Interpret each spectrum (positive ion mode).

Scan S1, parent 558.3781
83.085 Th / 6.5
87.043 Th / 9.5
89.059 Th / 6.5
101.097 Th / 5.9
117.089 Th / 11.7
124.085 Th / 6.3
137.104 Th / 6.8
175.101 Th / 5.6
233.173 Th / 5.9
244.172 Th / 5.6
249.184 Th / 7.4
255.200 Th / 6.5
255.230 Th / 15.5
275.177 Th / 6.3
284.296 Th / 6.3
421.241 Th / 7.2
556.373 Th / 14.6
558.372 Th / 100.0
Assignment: Low-mass fragments fit 89.059 C4H9O2+, 83.085 C6H11+. Possible markers: 89.059 (polyethylene glycol unit). Formula: undetermined. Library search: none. Elutes at 547 s.

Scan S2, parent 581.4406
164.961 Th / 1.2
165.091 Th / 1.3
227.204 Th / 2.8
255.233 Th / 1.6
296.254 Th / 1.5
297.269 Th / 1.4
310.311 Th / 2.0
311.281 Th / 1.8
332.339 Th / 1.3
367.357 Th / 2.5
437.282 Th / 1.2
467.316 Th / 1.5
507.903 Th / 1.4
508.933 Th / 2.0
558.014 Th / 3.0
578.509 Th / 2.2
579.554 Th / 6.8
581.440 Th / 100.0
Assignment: Tentative composition C32H62NaO7+. This ion alone may not settle the call. Elutes at 551 s.

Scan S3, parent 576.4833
199.169 Th / 6.8 C12H23O2+
227.201 Th / 100.0 C14H27O2+
228.205 Th / 16.3
255.229 Th / 5.1
559.459 Th / 3.3
576.480 Th / 7.9 C32H66NO7+ precursor
Assignment: Tentatively CCCCCCCCCCCC(=O)OCCOCCOCCOCCOC(=O)CCCCCCCCCCC or a related isomer (C32H62O7, [M+NH4]+). Elutes at 553 s.
Ranked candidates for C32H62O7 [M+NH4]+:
- CCCCCCCCCCCC(=O)OCCOCCOCCOCCOC(=O)CCCCCCCCCCC 0.66
- none of these 0.34

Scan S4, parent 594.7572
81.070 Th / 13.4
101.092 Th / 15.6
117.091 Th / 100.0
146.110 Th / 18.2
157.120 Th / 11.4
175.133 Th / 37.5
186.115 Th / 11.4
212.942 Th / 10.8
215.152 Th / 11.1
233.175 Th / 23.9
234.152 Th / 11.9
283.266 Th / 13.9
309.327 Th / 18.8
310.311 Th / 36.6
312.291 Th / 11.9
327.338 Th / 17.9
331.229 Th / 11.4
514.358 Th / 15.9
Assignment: Low-mass fragments fit 81.070 C6H9+. Formula: undetermined. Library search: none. Elutes at 554 s.

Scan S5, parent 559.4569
87.044 Th / 3.4
124.089 Th / 9.1
171.140 Th / 9.4
172.142 Th / 5.1
199.169 Th / 10.6 C12H23O2+
227.200 Th / 100.0 C14H27O2+
228.205 Th / 14.9
255.234 Th / 13.2
256.239 Th / 4.7
282.285 Th / 3.2
283.263 Th / 23.2 C18H35O2+
284.267 Th / 4.5
310.317 Th / 3.3
519.258 Th / 2.6
557.371 Th / 2.7
557.526 Th / 3.4
557.581 Th / 2.6
559.460 Th / 3.4 C32H63O7+ precursor
Assignment: Tentative composition C32H63O7+. A better scan would help confirm this. Elutes at 555 s.

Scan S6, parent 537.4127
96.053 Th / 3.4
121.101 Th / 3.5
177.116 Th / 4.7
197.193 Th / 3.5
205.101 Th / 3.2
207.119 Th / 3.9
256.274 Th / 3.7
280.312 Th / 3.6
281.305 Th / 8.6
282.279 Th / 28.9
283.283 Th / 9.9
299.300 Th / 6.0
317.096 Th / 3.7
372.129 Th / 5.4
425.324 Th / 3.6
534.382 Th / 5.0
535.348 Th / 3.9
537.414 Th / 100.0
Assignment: Tentative composition C30H58NaO6+. This ion alone may not settle the call. Elutes at 556 s.

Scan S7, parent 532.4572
98.982 Th / 8.5
101.054 Th / 7.5
117.089 Th / 5.9
119.085 Th / 7.3 C9H11+
175.132 Th / 5.4 C9H19O3+
176.963 Th / 6.8
198.907 Th / 4.7
227.201 Th / 100.0 C14H27O2+
228.214 Th / 11.3
229.204 Th / 13.6
244.030 Th / 5.4
255.233 Th / 8.5 C16H31O2+
282.282 Th / 14.3
314.179 Th / 6.1
479.321 Th / 4.9
493.977 Th / 5.6
527.157 Th / 4.9
530.289 Th / 6.8
Assignment: Tentative composition C30H62NO6+. Elutes at 558 s.

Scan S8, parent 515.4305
84.043 Th / 17.8
98.985 Th / 7.3
164.837 Th / 4.5
171.139 Th / 5.1
171.173 Th / 5.1
178.957 Th / 4.1
199.168 Th / 7.1 C12H23O2+
200.169 Th / 4.1
223.061 Th / 5.2
227.201 Th / 100.0 C14H27O2+
228.202 Th / 15.7
255.237 Th / 4.8
283.256 Th / 6.7
284.271 Th / 5.2
311.300 Th / 5.7
512.338 Th / 5.0
512.501 Th / 4.8
513.350 Th / 4.5
Assignment: Tentative composition C30H59O6+. Elutes at 558 s.

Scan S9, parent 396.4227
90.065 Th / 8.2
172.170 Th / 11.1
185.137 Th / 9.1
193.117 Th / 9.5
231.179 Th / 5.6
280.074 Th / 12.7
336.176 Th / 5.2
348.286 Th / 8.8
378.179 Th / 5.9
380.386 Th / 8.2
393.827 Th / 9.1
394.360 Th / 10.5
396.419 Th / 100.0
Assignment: Tentative composition C26H54NO+. A better scan would help confirm this. Elutes at 564 s.

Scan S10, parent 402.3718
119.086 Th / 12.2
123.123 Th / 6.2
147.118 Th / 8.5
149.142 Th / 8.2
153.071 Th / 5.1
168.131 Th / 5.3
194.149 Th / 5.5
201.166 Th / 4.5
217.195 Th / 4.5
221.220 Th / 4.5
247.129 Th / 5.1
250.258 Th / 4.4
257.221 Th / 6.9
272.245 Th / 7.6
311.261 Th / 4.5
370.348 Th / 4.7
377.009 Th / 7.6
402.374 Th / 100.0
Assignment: Tentative composition C27H48NO+. A better scan would help confirm this. Elutes at 565 s.

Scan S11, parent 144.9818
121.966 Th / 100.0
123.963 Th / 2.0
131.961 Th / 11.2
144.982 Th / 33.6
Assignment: Likely inorganic or metal-containing ion. Elutes at 566 s.

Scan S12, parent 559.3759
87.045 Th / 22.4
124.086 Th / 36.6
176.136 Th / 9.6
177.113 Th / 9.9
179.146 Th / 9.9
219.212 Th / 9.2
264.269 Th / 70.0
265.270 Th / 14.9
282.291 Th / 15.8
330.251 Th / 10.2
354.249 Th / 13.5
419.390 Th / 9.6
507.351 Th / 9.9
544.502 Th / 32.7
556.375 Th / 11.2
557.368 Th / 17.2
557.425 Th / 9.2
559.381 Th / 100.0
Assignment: Low-mass fragments fit 124.086 C6H10N3+, 87.045 C4H7O2+. Formula: undetermined. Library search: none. Elutes at 569 s.

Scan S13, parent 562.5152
117.091 Th / 22.6 C6H13O2+
264.268 Th / 63.9 C18H34N+
281.294 Th / 19.9
282.280 Th / 94.6 C18H36NO+
283.279 Th / 14.5
300.317 Th / 12.8
309.340 Th / 20.6
310.308 Th / 100.0 C20H40NO+
311.314 Th / 22.3
516.321 Th / 14.9
526.486 Th / 22.6
544.514 Th / 59.1
545.517 Th / 50.0 C36H67NO2+•
546.502 Th / 19.3 C36H66O3+•
559.257 Th / 12.5
559.376 Th / 99.7
559.513 Th / 21.3
560.390 Th / 69.3
Assignment: Likely formula C36H67NO3 ([M+H]+, ion C36H68NO3+). A better scan would help confirm this. Elutes at 570 s.

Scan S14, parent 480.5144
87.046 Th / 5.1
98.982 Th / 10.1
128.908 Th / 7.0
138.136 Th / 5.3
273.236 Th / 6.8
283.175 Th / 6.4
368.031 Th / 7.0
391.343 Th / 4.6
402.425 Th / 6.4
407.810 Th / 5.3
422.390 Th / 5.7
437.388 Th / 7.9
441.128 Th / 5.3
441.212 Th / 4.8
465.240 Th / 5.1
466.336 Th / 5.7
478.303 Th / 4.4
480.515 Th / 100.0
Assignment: Tentative composition C32H66NO+. A better scan would help confirm this. Elutes at 573 s.

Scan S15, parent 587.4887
105.114 Th / 2.4
199.172 Th / 3.9
212.151 Th / 2.3
227.201 Th / 100.0 C14H27O2+
228.204 Th / 9.4
229.213 Th / 4.6
255.232 Th / 95.7 C16H31O2+
256.235 Th / 28.1
283.261 Th / 6.7 C18H35O2+
291.029 Th / 2.8
558.022 Th / 3.5
560.615 Th / 2.5
584.385 Th / 2.7
584.434 Th / 4.2
584.542 Th / 2.5
584.604 Th / 3.5
585.403 Th / 7.6
585.610 Th / 5.5
Assignment: Tentative composition C34H67O7+. A better scan would help confirm this. Elutes at 579 s.

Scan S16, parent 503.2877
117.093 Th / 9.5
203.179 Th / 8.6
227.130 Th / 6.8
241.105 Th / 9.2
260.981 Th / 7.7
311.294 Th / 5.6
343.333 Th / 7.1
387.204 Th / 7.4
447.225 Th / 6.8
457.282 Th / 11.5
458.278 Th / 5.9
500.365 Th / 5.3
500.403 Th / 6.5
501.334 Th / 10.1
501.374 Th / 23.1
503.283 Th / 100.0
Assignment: Mass differences fit CH2O2 to 457.282, C4H8 to 447.225. Formula: undetermined. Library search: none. Elutes at 580 s.

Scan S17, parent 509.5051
169.193 Th / 4.7
226.216 Th / 3.4 C14H28NO+
253.261 Th / 7.5
254.247 Th / 61.7 C16H32NO+
255.251 Th / 8.3
256.271 Th / 3.8
271.276 Th / 11.5
281.279 Th / 3.8
282.281 Th / 30.2
283.288 Th / 7.6
299.304 Th / 18.9 C18H39N2O+
300.281 Th / 3.3
325.241 Th / 3.8
382.234 Th / 3.5
430.864 Th / 6.4
449.201 Th / 4.8
507.342 Th / 6.4
509.506 Th / 100.0 C32H65N2O2+ precursor
Assignment: Tentative composition C32H65N2O2+. A better scan would help confirm this. Elutes at 582 s.
Ranked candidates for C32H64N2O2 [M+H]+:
- N-[2-(tetradecanoylamino)ethyl]hexadecanamide, CCCCCCCCCCCCCCCC(=O)NCCNC(=O)CCCCCCCCCCCCC 0.11
- N-[4-(tetradecanoylamino)butyl]tetradecanamide, CCCCCCCCCCCCCC(=O)NCCCCNC(=O)CCCCCCCCCCCCC 0.03
- none of these 0.86

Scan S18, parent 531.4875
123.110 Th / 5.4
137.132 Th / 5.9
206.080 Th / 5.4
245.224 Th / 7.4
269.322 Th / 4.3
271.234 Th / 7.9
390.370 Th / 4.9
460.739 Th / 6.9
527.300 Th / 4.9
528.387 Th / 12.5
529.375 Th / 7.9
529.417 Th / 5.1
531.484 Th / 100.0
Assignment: Tentative composition C32H64N2NaO2+. This ion alone may not settle the call. Elutes at 582 s.

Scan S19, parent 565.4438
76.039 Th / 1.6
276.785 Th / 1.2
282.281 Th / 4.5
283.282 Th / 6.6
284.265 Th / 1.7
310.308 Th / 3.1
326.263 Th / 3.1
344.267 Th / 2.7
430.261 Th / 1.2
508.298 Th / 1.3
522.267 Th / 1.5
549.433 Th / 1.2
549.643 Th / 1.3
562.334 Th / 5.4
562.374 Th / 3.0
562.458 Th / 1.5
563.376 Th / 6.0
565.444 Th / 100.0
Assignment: Tentative composition C32H62NaO6+. This ion alone may not settle the call. Elutes at 586 s.

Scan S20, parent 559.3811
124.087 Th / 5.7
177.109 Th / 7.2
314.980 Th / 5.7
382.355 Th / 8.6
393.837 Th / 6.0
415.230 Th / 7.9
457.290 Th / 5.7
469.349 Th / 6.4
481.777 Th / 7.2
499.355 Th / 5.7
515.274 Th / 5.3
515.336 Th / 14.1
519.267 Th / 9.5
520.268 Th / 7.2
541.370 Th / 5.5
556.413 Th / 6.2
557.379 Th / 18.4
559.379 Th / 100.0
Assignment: Mass differences fit H2O to 541.370. Formula: undetermined. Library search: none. Elutes at 596 s.

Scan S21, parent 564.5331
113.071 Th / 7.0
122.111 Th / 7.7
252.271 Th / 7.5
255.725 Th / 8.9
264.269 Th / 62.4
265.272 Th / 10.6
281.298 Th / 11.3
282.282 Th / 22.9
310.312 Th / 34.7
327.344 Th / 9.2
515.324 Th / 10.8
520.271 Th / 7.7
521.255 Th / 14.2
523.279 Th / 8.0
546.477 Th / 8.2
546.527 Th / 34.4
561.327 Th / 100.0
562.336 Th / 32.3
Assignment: Tentative composition C36H70NO3+. Elutes at 598 s.

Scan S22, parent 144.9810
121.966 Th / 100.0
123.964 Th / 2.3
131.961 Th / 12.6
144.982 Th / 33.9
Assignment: Likely inorganic or metal-containing ion. Elutes at 614 s.

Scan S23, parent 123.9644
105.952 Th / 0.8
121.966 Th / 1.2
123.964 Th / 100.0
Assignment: Likely inorganic or metal-containing ion. A better scan would help confirm this. Elutes at 615 s.

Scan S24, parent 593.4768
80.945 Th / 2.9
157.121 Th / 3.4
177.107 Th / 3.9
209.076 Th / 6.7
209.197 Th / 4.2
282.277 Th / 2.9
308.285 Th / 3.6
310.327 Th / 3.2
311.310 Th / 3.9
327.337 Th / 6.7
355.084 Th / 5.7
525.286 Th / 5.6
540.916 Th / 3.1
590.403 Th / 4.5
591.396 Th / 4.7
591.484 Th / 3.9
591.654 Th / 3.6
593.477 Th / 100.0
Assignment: Tentative composition C36H65O6+. A better scan would help confirm this. Elutes at 616 s.

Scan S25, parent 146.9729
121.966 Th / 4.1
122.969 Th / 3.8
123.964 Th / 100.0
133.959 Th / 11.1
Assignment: Likely inorganic or metal-containing ion. Elutes at 619 s.

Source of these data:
Source: Homo sapiens
Instrument: maXis impact HD
Study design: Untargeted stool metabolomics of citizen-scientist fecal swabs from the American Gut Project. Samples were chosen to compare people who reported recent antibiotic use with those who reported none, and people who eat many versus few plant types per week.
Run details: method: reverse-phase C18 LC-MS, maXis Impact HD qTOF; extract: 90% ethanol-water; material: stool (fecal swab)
Project: American Gut Phase 1 - Metabolomics
